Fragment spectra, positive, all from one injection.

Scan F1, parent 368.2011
368.1998;100 <C26H26NO+ (precursor)>
231.1880;1
213.1270;15 <C15H17O+>
195.1165;5 <C15H15+>
180.0928;2
171.0803;5 <C12H11O+>
169.1006;5 <C13H13+>
167.0850;6 <C13H11+>
165.0698;2 <C13H9+>
157.1008;1
157.0647;16 <C11H9O+>
156.0808;16 <C11H10N+>
155.0854;7 <C12H11+>
153.0695;2 <C12H9+>
145.0647;1
143.0854;23 <C11H11+>
141.0699;4 <C11H9+>
129.0698;21 <C10H9+>
128.0620;16 <C10H8+•>
117.0700;15 <C9H9+>
115.0546;7 <C9H7+>
109.0648;3 <C7H9O+>
107.0856;2 <C8H11+>
105.0700;5 <C8H9+>
105.0335;4 <C7H5O+>
98.0627;1
95.0497;1
93.0700;5 <C7H9+>
91.0546;41 <C7H7+>
83.9072;1
83.0494;1
81.0702;2 <C6H9+>
79.0548;5 <C6H7+>
67.0551;1
65.0393;1
55.0549;1
Best ion formula, uncertain: C26H26NO+. Confidence 0.68. Eluted at 296 s.

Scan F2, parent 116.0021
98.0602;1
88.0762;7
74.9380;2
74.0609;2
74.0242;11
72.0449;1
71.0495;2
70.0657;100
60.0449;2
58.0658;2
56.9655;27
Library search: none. No formula scored well. Eluted at 296 s.

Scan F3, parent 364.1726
364.1725;100 <C17H27NNaO6+ (precursor)>
340.9066;7
338.9116;1
322.8980;4
312.9126;1
304.1519;14 <C15H23NNaO4+ (C2H4O2 lost)>
294.9012;1
244.1299;1
162.1276;11 <C11H16N+>
145.1003;1
133.0884;1
107.0857;1 <C8H11+>
106.0655;2 <C7H8N+>
93.0701;1 <C7H9+>
84.9602;3
84.0667;1
79.0547;2 <C6H7+>
73.0446;1
50.9904;1
Best ion formula, uncertain: C17H27NNaO6+. Confidence 0.68. Eluted at 299 s.

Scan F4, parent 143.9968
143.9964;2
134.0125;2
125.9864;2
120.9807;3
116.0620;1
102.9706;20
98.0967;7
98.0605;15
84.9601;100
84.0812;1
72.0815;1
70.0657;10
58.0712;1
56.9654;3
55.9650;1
Reads as calcium adduct ion (CaC4H5N2Na+). This scan alone may not settle the call. Confidence 0.78. Eluted at 299 s.

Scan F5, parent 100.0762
100.0760;100 <C5H10NO+ (precursor)>
83.0859;14
83.0495;12 <C5H7O+ (NH3 lost)>
83.0246;4
83.0134;14
82.0656;6 <C5H8N+ (H2O lost)>
82.0292;6
72.0814;12 <C4H10N+ (CO lost)>
72.0448;6 <C3H6NO+ (C2H4 lost)>
61.9491;1
58.9614;7
58.0656;2 <C3H8N+ (C2H2O lost)>
57.0705;16 <C4H9+ (HNCO lost)>
56.0502;3 <C3H6N+ (C2H4O lost)>
55.0550;27 <C4H7+ (CH3NO lost)>
55.0186;8 <C3H3O+ (C2H7N lost)>
Ion C5H10NO+, likely [M+H]+ of C5H9NO; structure open. Confidence 0.72. Eluted at 300 s.

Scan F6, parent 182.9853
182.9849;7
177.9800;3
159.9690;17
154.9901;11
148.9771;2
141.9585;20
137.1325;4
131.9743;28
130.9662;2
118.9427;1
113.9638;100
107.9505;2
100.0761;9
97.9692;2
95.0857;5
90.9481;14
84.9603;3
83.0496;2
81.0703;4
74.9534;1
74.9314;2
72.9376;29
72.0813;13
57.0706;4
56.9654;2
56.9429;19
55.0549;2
Likely inorganic or metal-containing ion. Confidence 0.80. Eluted at 301 s.

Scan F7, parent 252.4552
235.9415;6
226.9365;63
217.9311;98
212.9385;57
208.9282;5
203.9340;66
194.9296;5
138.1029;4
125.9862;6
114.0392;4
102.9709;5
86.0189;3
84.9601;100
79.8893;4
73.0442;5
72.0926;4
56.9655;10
Likely inorganic or metal-containing ion. Confidence 0.80. Eluted at 302 s.

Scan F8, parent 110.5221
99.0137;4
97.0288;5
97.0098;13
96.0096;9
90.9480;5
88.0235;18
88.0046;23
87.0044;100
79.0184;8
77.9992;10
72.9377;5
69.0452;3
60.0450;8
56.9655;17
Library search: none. No formula scored well. Eluted at 304 s.

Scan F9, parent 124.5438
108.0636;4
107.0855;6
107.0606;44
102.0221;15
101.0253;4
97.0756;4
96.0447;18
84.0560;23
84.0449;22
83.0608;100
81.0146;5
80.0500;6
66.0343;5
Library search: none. No formula scored well. Eluted at 305 s.

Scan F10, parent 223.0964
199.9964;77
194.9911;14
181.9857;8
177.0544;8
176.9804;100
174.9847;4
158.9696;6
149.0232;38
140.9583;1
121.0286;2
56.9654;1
Ion formula C12H15O4+; adduct and structure open. This scan alone may not settle the call. Some main peaks are unassigned, so the spectrum may be mixed. Eluted at 305 s.

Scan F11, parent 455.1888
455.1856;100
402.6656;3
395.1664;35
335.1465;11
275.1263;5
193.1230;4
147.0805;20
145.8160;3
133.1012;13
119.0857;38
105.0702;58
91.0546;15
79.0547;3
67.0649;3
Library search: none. Ranked ion formulas (unconfirmed): C26H31O5S+ (score 0.32, explains 84%); C17H31N2O12+ (score 0.10, explains 84%). Low-mass fragments fit 133.1012 C10H13+, 119.0857 C9H11+, 105.0702 C8H9+, 91.0546 C7H7+, 79.0547 C6H7+. Possible markers: 91.0546 (benzyl or tropylium). Eluted at 306 s.

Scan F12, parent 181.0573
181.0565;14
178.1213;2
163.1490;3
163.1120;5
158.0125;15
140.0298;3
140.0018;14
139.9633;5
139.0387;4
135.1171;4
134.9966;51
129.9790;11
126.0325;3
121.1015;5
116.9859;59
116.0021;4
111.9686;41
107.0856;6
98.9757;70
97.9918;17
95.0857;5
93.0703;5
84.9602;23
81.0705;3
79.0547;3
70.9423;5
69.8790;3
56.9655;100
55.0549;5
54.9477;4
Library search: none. No formula scored well. Low-mass fragments fit 107.0856 C8H11+. Eluted at 307 s.

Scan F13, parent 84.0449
84.0449;100 <C4H6NO+ (precursor)>
67.0550;1
56.0502;24 <C3H6N+ (CO lost)>
55.0552;1
Ion C4H6NO+, likely [M+H]+ of C4H5NO; structure open. Confidence 0.80. Eluted at 308 s.

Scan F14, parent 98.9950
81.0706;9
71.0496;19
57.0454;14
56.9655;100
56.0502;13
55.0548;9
Likely inorganic or metal-containing ion. This scan alone may not settle the call. Confidence 0.78. Eluted at 310 s.

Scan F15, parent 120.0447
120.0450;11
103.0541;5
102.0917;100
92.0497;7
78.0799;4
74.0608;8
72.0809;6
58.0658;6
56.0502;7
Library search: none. No formula scored well. Low-mass fragments fit 92.0497 C6H6N+, 58.0658 C3H8N+, 56.0502 C3H6N+. Eluted at 312 s.

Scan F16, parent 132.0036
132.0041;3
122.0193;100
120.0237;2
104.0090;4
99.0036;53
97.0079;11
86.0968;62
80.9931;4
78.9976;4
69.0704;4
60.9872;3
Reads as magnesium adduct ion (MgC4H5O2Na+). Confidence 0.94. Eluted at 312 s.

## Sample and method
Mass spectrometer: Q Exactive Plus
Setting: city: Oklahoma City
Material: backyard soil
State: OK
Extract: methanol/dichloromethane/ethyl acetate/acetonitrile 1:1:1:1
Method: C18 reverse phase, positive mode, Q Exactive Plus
Study: Universtiy of Oklahoma USA soils 2019
